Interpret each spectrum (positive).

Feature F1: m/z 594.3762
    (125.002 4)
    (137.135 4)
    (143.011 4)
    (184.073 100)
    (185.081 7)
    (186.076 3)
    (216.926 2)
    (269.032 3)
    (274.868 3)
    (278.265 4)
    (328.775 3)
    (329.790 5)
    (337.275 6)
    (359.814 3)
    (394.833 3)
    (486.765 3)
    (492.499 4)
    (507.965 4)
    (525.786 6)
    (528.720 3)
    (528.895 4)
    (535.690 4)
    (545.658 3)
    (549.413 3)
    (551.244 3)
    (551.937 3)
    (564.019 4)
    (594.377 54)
A weak lead: PC 21:1;O, C29H56NO9P, [M+H]+. Confidence 0.65. Eluted at 4.6 min.
Annotated peaks: m/z 125.002 C2H6O4P+; m/z 184.073 C5H15NO4P+; m/z 185.081 C9H13O4+; m/z 337.275 C21H37O3+; m/z 594.377 C29H57NO9P+ precursor

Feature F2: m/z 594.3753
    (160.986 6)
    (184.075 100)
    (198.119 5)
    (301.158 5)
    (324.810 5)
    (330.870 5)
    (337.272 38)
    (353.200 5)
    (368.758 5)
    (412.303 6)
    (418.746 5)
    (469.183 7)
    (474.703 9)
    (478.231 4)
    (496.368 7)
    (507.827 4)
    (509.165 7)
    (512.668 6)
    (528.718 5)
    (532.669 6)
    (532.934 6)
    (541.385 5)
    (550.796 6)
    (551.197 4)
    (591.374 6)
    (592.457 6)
Formula candidates: C29H57NO9P+ (47% of fragment height). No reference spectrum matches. Eluted at 4.6 min.

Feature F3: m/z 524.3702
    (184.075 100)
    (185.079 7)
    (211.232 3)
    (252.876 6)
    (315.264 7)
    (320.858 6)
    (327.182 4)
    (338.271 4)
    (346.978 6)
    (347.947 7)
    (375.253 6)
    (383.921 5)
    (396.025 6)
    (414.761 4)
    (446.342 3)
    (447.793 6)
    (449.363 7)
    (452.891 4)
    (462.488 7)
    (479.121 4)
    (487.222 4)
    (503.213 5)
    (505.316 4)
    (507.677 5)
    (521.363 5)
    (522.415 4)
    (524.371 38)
Ion formula probably C26H55NO7P+. Likely class: Glycerophospholipids. Confidence 0.86. Eluted at 4.6 min.

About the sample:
Organism: Homo sapiens
Instrument: maXis
Preparation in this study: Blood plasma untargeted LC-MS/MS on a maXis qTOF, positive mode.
Clinical group: after antibiotics
Time: 480 min after dosing
Treatment: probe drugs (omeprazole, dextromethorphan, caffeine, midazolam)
Material: blood plasma
Title: INN - Drug Metabolism Blood
